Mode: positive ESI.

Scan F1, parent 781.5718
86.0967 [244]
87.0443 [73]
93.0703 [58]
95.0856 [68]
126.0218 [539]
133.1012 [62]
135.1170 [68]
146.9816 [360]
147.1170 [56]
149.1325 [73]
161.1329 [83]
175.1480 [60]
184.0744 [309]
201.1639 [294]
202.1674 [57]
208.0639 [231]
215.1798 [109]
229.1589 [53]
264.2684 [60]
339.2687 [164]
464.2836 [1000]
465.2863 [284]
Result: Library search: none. No confident formula. Small ions: 161.1329 C12H17+, 149.1325 C11H17+, 147.1170 C11H15+, 135.1170 C10H15+, 133.1012 C10H13+, 95.0856 C7H11+, 93.0703 C7H9+, 87.0443 C4H7O2+, 86.0967 C5H12N+. Eluted at 320 s.

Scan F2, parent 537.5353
64.9779 [45]
264.2675 [85] [C18H34N+]
281.2947 [333] [C18H37N2+]
282.2784 [1000] [C18H36NO+]
283.2607 [91]
283.2888 [131]
299.0619 [43]
299.3056 [218] [C18H39N2O+]
300.3086 [50]
413.3243 [68]
495.2663 [55]
537.5370 [66] [C34H69N2O2+ (precursor)]
Result: Likely N-[2-(hexadecanoylamino)ethyl]hexadecanamide, CCCCCCCCCCCCCCCC(=O)NCCNC(=O)CCCCCCCCCCCCCCC or a close isomer (C34H68N2O2, [M+H]+). Likely class: Fatty Acyls. Confidence 0.70. Eluted at 317 s.
Candidates for C34H68N2O2 [M+H]+, with the chance of each: N-[2-(hexadecanoylamino)ethyl]hexadecanamide, CCCCCCCCCCCCCCCC(=O)NCCNC(=O)CCCCCCCCCCCCCCC 0.70; 2-hexyl-N-[2-(2-hexyldecanoylamino)ethyl]decanamide, CCCCCCCCC(CCCCCC)C(=O)NCCNC(=O)C(CCCCCC)CCCCCCCC 0.04; not listed 0.26

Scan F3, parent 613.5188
57.0705 [90] [C4H9+]
59.0497 [81] [C3H7O+]
71.0859 [86] [C5H11+]
73.0288 [374] [C3H5O2+]
73.0323 [48]
80.9483 [69]
85.1011 [81] [C6H13+]
87.0441 [339] [C4H7O2+]
89.0598 [545]
90.9763 [64]
94.9564 [48]
133.0860 [107]
140.0680 [58]
177.1124 [60]
184.8890 [60]
238.2807 [49]
279.7468 [44]
331.2619 [165]
604.4033 [62]
613.5187 [1000] [C38H70NaO4+ (precursor)]
Result: Tentative composition C38H70NaO4+. Confidence 0.58. Eluted at 317 s.
Candidates for C38H70O4 [M+Na]+, with the chance of each: 12-[(11Z,14Z)-icosa-11,14-dienoyl]oxyoctadecanoic acid, CCCCCC=CCC=CCCCCCCCCCC(=O)OC(CCCCCC)CCCCCCCCCCC(=O)O 0.07; 9-[(11Z,14Z)-icosa-11,14-dienoyl]oxyoctadecanoic acid, CCCCCC=CCC=CCCCCCCCCCC(=O)OC(CCCCCCCCC)CCCCCCCC(=O)O 0.07; 11-[(11Z,14Z)-icosa-11,14-dienoyl]oxyoctadecanoic acid, CCCCCC=CCC=CCCCCCCCCCC(=O)OC(CCCCCCC)CCCCCCCCCC(=O)O 0.05; 10-[(11Z,14Z)-icosa-11,14-dienoyl]oxyoctadecanoic acid, CCCCCC=CCC=CCCCCCCCCCC(=O)OC(CCCCCCCC)CCCCCCCCC(=O)O 0.04; 7-[(11Z,14Z)-icosa-11,14-dienoyl]oxyoctadecanoic acid, CCCCCC=CCC=CCCCCCCCCCC(=O)OC(CCCCCCCCCCC)CCCCCC(=O)O 0.03; not listed 0.74

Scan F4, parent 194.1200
58.0657 [177] [C3H8N+]
59.0495 [28] [C3H7O+]
59.0607 [23]
87.0442 [74] [C4H7O2+]
89.0598 [661]
107.0700 [32]
124.0866 [23]
133.0860 [138]
135.0441 [493] [C8H7O2+ (C3H9N lost)]
135.0660 [30]
135.0915 [35]
135.1168 [35] [C10H15+ (CHNO2 lost)]
136.0477 [48]
136.0866 [92]
151.0972 [51]
152.0816 [62]
152.1179 [33]
153.0643 [27]
153.0765 [35]
176.0820 [42]
178.0971 [26]
194.1170 [1000] [C11H16NO2+ (precursor)]
Result: C11H16NO2+; most likely C11H15NO2 as [M+H]+. No structure assigned. Confidence 0.79. Eluted at 318 s.

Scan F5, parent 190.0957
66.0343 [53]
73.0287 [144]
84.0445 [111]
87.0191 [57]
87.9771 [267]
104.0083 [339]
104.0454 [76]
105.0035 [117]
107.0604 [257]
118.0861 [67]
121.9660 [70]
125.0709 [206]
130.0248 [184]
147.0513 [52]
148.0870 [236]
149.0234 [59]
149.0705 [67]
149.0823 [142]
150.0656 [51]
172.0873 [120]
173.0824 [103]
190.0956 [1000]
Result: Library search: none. No confident formula. Small ions: 118.0861 C5H12NO2+, 107.0604 C6H7N2+, 84.0445 C4H6NO+, 66.0343 C4H4N+. Often a marker: 84.0445 (glutamate or glutamine fragment); isomers are possible. Eluted at 313 s.

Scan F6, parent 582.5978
281.2947 [371] [C18H37N2+]
282.2783 [1000] [C18H36NO+]
283.2831 [155]
299.3053 [278] [C18H39N2O+]
300.3081 [62]
537.5358 [191] [C34H69N2O2+ (C2H7N lost)]
538.5384 [65]
Result: [M+NH4]+ of C36H72N2O2; a weak lead is N-[2-(hexadecanoylamino)ethyl]octadecanamide, CCCCCCCCCCCCCCCCCC(=O)NCCNC(=O)CCCCCCCCCCCCCCC or something close to it. Confidence 0.50. Eluted at 322 s.
Candidates for C36H72N2O2 [M+NH4]+, with the chance of each: N-[2-(hexadecanoylamino)ethyl]octadecanamide, CCCCCCCCCCCCCCCCCC(=O)NCCNC(=O)CCCCCCCCCCCCCCC 0.50; not listed 0.50

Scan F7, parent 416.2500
57.0705 [39]
73.0287 [708] [C3H5O2+]
80.9480 [327]
87.0443 [38]
89.0598 [1000] [C4H9O2+]
90.9768 [56]
116.0530 [34]
119.0857 [531] [C9H11+]
120.0891 [46]
133.0859 [651] [C6H13O3+]
134.0893 [36]
177.1126 [128] [C8H17O4+]
284.8755 [39]
371.2268 [160] [C16H35O9+ (CH3NO lost)]
Result: C17H38NO10+; most likely C17H34O10 as [M+NH4]+. No structure assigned. Confidence 0.87. Eluted at 324 s.
Candidates for C17H34O10 [M+NH4]+, with the chance of each: O=COCCOCCOCCOCCOCCOCCOCCOCCO (in silico) 0.22; not listed 0.78

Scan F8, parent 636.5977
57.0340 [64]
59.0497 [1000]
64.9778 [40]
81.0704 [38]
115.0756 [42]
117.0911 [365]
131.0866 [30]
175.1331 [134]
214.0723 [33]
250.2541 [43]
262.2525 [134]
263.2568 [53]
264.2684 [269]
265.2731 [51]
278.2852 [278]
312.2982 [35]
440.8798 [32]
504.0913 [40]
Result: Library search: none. No confident formula. Small ions: 59.0497 C3H7O+, 57.0340 C3H5O+. Eluted at 314 s.

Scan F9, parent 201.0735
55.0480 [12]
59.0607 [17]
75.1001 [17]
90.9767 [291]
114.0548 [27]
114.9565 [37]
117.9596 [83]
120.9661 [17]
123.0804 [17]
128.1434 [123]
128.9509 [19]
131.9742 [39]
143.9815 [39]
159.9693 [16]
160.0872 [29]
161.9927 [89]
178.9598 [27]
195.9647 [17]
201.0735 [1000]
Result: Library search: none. No confident formula. Small ions: 59.0607 C2H7N2+. Eluted at 314 s.

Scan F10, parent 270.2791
57.0704 [149] [C4H9+]
60.0448 [8] [C2H6NO+]
69.0702 [11] [C5H9+]
71.0860 [104] [C5H11+]
73.0286 [13]
80.9481 [10]
83.0859 [8] [C6H11+]
85.1013 [71] [C6H13+]
95.0857 [10] [C7H11+]
124.0871 [37]
133.9834 [7]
135.0028 [41]
143.8351 [8]
148.0865 [15]
184.8889 [89]
189.1143 [10]
232.0496 [8]
243.1245 [8]
270.2791 [1000] [C17H36NO+ (precursor)]
Result: Tentative composition C17H36NO+. Confidence 0.88. Eluted at 318 s.

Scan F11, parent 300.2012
80.9480 [36]
82.9450 [59]
87.0442 [81] [C4H7O2+]
87.9771 [111]
89.0598 [1000] [C4H9O2+]
90.9766 [104]
104.0082 [77]
133.0860 [570] [C6H13O3+]
134.0892 [30]
147.0143 [97]
162.9976 [157]
177.1120 [156]
184.8891 [379]
185.8895 [66]
233.0260 [66]
283.1749 [457] [C12H27O7+ (NH3 lost)]
284.1787 [30]
Result: Likely Hexaethylene glycol, OCCOCCOCCOCCOCCOCCO or a close isomer (C12H26O7, [M+NH4]+). Likely class: Organooxygen compounds. Confidence 0.87. Eluted at 314 s.
Candidates for C12H26O7 [M+NH4]+, with the chance of each: Hexaethylene glycol, OCCOCCOCCOCCOCCOCCO 0.47; not listed 0.53

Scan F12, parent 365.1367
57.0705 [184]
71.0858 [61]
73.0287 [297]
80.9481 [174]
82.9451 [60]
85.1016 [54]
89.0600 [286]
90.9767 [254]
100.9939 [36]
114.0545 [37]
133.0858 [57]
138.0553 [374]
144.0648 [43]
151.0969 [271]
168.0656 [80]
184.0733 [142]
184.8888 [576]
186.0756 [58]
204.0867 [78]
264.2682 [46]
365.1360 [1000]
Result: Tentative composition C20H22NaO5+. This ion alone may not settle the call. Eluted at 312 s.

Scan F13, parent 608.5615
59.0497 [318] [C3H7O+]
67.0547 [218] [C5H7+]
69.0702 [285] [C5H9+]
81.0701 [499] [C6H9+]
83.0857 [317] [C6H11+]
95.0856 [450] [C7H11+]
97.0649 [164] [C6H9O+]
97.1014 [391] [C7H13+]
107.0855 [193] [C8H11+]
109.1013 [287] [C8H13+]
119.0857 [196] [C9H11+]
121.1011 [229] [C9H13+]
133.1012 [187] [C10H13+]
147.1168 [178] [C11H15+]
149.1326 [172] [C11H17+]
161.1326 [229] [C12H17+]
175.1483 [157] [C13H19+]
236.2376 [1000] [C16H30N+]
245.2266 [741] [C18H29+]
250.2526 [976] [C17H32N+]
263.2370 [668] [C18H31O+]
264.2678 [604] [C18H34N+]
Result: Tentative composition C38H74NO4+. Confidence 0.87. Eluted at 319 s.

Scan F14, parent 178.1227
58.0656 [186] [C3H8N+]
59.0734 [16]
73.0287 [64]
91.0543 [104] [C7H7+ (C4H9NO lost)]
119.0492 [446] [C8H7O+ (C3H9N lost)]
120.0526 [38]
136.0869 [20]
178.1227 [1000] [C11H16NO+ (precursor)]
Result: The ion is C11H16NO+. A better scan would help confirm this. Confidence 0.98. Eluted at 318 s.
Candidates for C11H16NO [M]+, with the chance of each: (2-formylphenyl)methyl-trimethylazanium, C[N+](C)(C)Cc1ccccc1C=O 0.07; (3-formylphenyl)methyl-trimethylazanium, C[N+](C)(C)Cc1cccc(C=O)c1 0.04; not listed 0.89

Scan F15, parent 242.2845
57.0704 [317] [C4H9+]
70.0654 [11]
71.0859 [246] [C5H11+]
83.0857 [11]
85.1014 [143] [C6H13+]
89.0597 [10]
90.9768 [54]
106.9507 [17]
107.9669 [79]
114.9561 [18]
143.9827 [10]
160.9128 [22]
178.9600 [23]
182.8952 [13]
184.8892 [255]
200.0813 [15]
242.2844 [1000] [C16H36N+ (precursor)]
Result: The ion is C16H36N+. Likely class: Organonitrogen compounds. A better scan would help confirm this. Confidence 0.95. Eluted at 316 s.

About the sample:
Mass spectrometer: Q Exactive
Method: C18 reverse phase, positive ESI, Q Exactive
Run type: blank
Keywords: SEED, untargeted metabolomics, fecal
Accession: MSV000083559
